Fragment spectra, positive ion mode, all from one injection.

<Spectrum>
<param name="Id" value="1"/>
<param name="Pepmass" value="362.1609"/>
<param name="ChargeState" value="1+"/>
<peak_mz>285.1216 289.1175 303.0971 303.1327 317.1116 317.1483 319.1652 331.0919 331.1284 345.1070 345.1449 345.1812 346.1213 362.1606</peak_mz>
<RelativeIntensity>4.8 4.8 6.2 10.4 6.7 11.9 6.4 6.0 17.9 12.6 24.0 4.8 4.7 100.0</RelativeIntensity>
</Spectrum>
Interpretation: Likely metal adduct ion. Estimated probability 0.63. Observed at 2.9 min.

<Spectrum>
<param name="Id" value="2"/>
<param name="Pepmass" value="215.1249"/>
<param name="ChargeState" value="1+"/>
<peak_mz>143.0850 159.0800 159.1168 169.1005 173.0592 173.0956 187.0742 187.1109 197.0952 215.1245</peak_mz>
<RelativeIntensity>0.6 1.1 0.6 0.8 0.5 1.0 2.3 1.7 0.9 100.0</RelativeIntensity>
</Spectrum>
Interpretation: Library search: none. No confident formula. Observed at 3.1 min.

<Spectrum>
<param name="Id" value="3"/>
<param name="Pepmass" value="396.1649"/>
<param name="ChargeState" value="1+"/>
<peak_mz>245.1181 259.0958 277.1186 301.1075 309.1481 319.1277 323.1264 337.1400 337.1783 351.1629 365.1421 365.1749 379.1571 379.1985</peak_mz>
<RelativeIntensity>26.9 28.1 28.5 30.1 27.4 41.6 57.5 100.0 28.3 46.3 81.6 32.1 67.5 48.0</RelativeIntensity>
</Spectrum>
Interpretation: Ion formula probably C19H26NO8+. A better scan would help confirm this. Much of the strong signal is not assigned to this ion. Observed at 4.7 min.

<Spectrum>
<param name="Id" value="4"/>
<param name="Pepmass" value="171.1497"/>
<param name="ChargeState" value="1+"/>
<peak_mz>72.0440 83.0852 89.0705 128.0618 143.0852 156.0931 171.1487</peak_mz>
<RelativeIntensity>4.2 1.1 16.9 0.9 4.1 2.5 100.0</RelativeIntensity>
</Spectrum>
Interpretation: Tentatively 3-Cyclohexyl-1,1-dimethylurea, CN(C)C(=O)NC1CCCCC1 (C9H18N2O, [M+H]+). Estimated probability 0.54. Observed at 5.0 min.
Fragment ions: 72.0440: C3H6NO+ (C6H13N lost); 83.0852: C6H11+ (C3H8N2O lost); 89.0705: C3H9N2O+ (C6H10 lost); 171.1487: C9H19N2O+ (precursor)
Possible structures for C9H18N2O [M+H]+ (probability): 3-Cyclohexyl-1,1-dimethylurea, CN(C)C(=O)NC1CCCCC1: 54%; other: 46%

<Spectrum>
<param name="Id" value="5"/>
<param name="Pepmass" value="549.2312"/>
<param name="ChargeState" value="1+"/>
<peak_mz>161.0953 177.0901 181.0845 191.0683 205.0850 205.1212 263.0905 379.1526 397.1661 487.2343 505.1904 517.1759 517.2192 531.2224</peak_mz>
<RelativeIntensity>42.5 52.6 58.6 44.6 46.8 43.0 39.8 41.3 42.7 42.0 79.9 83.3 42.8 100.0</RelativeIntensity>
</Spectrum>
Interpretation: Ion formula probably C28H37O11+. Estimated probability 0.81. Observed at 7.1 min.
Fragment ions: 161.0953: C11H13O+; 177.0901: C11H13O2+; 181.0845: C10H13O3+; 205.0850: C12H13O3+; 205.1212: C13H17O2+; 263.0905: C14H15O5+; 531.2224: C28H35O10+ (H2O lost)

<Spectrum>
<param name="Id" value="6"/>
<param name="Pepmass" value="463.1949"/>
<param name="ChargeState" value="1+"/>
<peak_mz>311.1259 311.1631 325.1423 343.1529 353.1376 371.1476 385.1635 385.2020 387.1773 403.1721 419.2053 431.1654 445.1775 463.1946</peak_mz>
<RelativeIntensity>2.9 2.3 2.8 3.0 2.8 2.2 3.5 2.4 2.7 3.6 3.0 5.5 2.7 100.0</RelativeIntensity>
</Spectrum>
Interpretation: Ion formula probably C24H31O9+. A better scan would help confirm this. Estimated probability 0.77. Observed at 7.5 min.
Fragment ions: 311.1259: C19H19O4+; 311.1631: C20H23O3+; 325.1423: C20H21O4+; 343.1529: C20H23O5+; 353.1376: C21H21O5+; 371.1476: C21H23O6+ (C3H8O3 lost); 385.1635: C22H25O6+ (C2H6O3 lost); 387.1773: C22H27O6+ (C2H4O3 lost); 403.1721: C22H27O7+ (C2H4O2 lost); 419.2053: C23H31O7+ (CO2 lost); 463.1946: C24H31O9+ (precursor)
Possible structures for C24H30O9 [M+H]+ (probability): COC(=O)C1CC(OC(C)=O)C(=O)C2C1(C)CCC1C(=O)OC(C(O)c3ccco3)CC12C: 21%; COC(=O)C1CC(OC(C)=O)C(=O)C2C1(C)CCC1C(=O)OC(c3ccoc3CO)CC12C: 13%; C=C(C)C1CC=C2C(=O)OC(CC(C)(O)C=C3C=C(C(=O)OC)C(OC)(C1)O3)C2OC(C)=O: 3%; other: 63%

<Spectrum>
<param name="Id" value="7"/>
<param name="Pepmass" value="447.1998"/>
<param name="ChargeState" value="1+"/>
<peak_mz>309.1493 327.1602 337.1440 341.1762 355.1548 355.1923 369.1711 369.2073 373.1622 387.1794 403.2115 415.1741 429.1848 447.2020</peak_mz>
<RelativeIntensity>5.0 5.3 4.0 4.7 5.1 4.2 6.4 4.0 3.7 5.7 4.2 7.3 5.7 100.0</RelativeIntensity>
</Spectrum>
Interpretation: Ion formula probably C24H31O8+. A better scan would help confirm this. Observed at 7.7 min.

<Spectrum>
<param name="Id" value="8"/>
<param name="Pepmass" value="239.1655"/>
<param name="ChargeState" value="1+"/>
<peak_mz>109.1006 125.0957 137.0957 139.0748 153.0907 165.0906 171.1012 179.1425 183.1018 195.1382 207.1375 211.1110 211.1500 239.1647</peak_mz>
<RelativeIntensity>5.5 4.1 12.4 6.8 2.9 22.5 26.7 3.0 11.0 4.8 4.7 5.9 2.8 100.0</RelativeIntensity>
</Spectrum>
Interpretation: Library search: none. No confident formula. Precursor loses C4H8 to 183.1018. By mass alone: 171.1012 C9H15O3+, 165.0906 C10H13O2+, 153.0907 C9H13O2+, 137.0957 C9H13O+, 125.0957 C8H13O+, 109.1006 C8H13+. Observed at 8.7 min.

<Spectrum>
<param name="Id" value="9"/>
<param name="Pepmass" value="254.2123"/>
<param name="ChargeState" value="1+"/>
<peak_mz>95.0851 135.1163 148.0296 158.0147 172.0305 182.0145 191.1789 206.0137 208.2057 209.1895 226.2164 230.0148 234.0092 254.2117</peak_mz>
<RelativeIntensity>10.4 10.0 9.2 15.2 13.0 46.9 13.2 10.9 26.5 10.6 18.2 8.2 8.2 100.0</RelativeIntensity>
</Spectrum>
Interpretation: The ion is C15H28NO2+. Estimated probability 0.96. Observed at 9.1 min.
Fragment ions: 95.0851: C7H11+; 135.1163: C10H15+; 191.1789: C14H23+ (CH5NO2 lost); 208.2057: C14H26N+ (CH2O2 lost); 209.1895: C14H25O+ (CH3NO lost); 226.2164: C14H28NO+ (CO lost); 254.2117: C15H28NO2+ (precursor)

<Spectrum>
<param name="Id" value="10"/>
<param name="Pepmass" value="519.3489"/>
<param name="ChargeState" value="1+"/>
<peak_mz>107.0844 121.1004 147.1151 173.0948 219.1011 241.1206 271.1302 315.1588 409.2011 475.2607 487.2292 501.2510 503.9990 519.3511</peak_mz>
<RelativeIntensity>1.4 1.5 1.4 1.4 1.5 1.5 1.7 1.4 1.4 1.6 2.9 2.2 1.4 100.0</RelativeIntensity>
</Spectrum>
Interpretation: The ion is C25H52NaO9+. Another ion of the same compound would help confirm this. Observed at 9.1 min.

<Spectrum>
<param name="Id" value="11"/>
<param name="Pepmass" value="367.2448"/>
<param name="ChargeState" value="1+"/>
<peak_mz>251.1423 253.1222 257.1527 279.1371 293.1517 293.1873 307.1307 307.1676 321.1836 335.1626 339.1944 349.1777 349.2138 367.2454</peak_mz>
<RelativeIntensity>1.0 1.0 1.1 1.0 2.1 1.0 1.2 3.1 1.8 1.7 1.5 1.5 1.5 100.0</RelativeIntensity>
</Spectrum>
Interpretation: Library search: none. No confident formula. Observed at 9.2 min.

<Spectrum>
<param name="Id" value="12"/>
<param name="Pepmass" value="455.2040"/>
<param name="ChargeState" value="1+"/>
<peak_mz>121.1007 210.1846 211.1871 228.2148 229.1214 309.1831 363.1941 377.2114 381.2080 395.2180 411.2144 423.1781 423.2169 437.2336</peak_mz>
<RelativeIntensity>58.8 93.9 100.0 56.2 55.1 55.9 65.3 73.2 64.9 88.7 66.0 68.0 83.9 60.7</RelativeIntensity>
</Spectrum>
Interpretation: Ion formula probably C24H32NaO7+. A better scan would help confirm this. Observed at 9.2 min.

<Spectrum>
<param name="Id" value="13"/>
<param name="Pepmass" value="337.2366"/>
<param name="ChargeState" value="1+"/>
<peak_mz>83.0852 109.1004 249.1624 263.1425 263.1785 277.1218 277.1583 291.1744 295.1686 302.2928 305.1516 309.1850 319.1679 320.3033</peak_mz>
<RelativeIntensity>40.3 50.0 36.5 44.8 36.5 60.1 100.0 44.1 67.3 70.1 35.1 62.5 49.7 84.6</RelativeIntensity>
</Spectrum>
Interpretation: Ion formula probably C20H33O4+. Observed at 9.6 min.

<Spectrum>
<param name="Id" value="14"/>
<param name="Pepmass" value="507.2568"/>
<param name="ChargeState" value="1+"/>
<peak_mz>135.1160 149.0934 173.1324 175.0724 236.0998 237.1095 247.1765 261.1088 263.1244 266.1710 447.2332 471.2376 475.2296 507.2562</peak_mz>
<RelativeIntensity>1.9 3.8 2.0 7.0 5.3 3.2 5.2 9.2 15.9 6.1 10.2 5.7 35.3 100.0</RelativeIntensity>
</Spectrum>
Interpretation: Likely formula C25H40O9 ([M+Na]+, ion C25H40NaO9+). Estimated probability 0.83. Observed at 9.7 min.
Fragment ions: 135.1160: C10H15+; 149.0934: C8H14NaO+; 173.1324: C13H17+; 175.0724: C9H12NaO2+; 237.1095: C11H18NaO4+; 261.1088: C13H18NaO4+; 263.1244: C13H20NaO4+; 447.2332: C23H36NaO7+ (C2H4O2 lost); 475.2296: C24H36NaO8+ (CH4O lost); 507.2562: C25H40NaO9+ (precursor)
Possible structures for C25H40O9 [M+Na]+ (probability): COCC(O)C1OC(=O)C(COC)C2CCC3C4OC2(C(C)=CC1C)C3C(O)C(COC)C4O: 11%; other: 89%

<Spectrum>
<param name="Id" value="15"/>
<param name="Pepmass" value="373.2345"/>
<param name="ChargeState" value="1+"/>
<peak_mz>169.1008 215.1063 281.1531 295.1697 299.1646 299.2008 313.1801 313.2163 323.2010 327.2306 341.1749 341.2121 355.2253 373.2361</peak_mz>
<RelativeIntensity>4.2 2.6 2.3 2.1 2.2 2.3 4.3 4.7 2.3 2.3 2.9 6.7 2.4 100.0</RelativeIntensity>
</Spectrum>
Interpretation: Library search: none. No confident formula. By mass alone: 169.1008 C13H13+. Observed at 9.8 min.

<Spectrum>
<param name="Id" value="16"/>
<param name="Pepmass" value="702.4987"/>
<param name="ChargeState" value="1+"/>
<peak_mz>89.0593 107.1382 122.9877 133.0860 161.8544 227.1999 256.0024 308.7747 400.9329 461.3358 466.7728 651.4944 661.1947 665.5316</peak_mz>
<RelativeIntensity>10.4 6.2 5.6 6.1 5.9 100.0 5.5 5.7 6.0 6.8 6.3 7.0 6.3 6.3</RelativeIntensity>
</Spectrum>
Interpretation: Tentatively CCCCCCCCCCCC(=O)OCCOCCOCCOCCOCCOCCOCCOCCOCCOCCOCCO or a related isomer (C34H68O13, [M+NH4]+). A better scan would help confirm this. Estimated probability 0.62. Observed at 9.8 min.
Fragment ions: 89.0593: C4H9O2+; 133.0860: C6H13O3+; 227.1999: C14H27O2+
Possible structures for C34H68O13 [M+NH4]+ (probability): CCCCCCCCCCCC(=O)OCCOCCOCCOCCOCCOCCOCCOCCOCCOCCOCCO: 62%; other: 38%

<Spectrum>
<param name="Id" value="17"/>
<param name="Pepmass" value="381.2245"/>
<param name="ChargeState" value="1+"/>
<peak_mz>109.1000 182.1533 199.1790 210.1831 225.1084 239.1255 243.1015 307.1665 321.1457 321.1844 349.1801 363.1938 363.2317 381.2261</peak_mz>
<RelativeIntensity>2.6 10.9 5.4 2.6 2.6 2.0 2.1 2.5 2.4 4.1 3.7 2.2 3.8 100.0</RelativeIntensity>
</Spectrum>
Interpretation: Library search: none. No confident formula. By mass alone: 109.1000 C8H13+. Observed at 9.9 min.

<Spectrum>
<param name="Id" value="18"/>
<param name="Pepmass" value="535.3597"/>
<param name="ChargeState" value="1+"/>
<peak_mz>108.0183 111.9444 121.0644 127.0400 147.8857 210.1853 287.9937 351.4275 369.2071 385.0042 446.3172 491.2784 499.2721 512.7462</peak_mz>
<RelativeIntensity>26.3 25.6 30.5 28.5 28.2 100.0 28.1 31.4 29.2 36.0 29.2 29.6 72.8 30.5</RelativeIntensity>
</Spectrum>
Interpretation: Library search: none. No confident formula. By mass alone: 121.0644 C8H9O+, 108.0183 C4H2N3O+. Observed at 10.3 min.

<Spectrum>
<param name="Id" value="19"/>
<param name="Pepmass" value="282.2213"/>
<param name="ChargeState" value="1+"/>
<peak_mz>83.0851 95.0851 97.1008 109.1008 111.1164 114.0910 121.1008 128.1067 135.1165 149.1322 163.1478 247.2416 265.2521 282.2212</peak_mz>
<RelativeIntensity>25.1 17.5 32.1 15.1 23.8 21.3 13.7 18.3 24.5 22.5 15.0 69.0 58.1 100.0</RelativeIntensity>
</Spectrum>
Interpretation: Ion formula probably C20H28N+. This spectrum alone may not be enough to confirm it. Estimated probability 0.53. Observed at 10.8 min.
Fragment ions: 83.0851: C6H11+; 95.0851: C7H11+; 97.1008: C7H13+; 109.1008: C8H13+; 111.1164: C8H15+; 121.1008: C9H13+; 135.1165: C10H15+; 149.1322: C11H17+; 163.1478: C12H19+; 282.2212: C20H28N+ (precursor)

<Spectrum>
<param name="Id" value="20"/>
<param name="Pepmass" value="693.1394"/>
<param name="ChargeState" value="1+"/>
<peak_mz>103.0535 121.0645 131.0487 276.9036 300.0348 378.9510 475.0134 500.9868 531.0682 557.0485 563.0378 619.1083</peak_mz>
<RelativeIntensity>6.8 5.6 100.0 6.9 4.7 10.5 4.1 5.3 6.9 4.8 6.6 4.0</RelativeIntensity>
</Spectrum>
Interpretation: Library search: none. No confident formula. By mass alone: 121.0645 C8H9O+, 103.0535 C8H7+. Observed at 11.5 min.

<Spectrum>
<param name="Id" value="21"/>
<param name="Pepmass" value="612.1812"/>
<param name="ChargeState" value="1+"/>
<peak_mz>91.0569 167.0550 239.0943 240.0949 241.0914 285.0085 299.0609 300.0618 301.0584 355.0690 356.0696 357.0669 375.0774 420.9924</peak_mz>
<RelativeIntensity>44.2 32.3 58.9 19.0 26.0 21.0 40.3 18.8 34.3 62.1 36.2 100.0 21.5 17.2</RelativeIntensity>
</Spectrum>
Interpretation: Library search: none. No confident formula. Observed at 11.6 min.

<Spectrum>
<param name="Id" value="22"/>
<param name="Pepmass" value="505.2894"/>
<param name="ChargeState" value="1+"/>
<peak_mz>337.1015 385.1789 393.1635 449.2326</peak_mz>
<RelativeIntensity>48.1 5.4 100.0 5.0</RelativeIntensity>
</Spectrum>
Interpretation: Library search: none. Candidate ion formulas, none certain: C27H41N2O7+ (score 0.12, explains 48%). Observed at 11.8 min.

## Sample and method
Source given for the study: environmental samples
Acquired on: Q Exactive
Study design: Deep (>500 m) Pacific Ocean seawater samples from several sites were analysed for refractory dissolved organic matter by untargeted mass spectrometry. The design is descriptive across sampling sites, with blanks and standards as controls.
Sample: setting: Station M, Pacific, deep water (>500 m); material: deep seawater dissolved organic matter
Title: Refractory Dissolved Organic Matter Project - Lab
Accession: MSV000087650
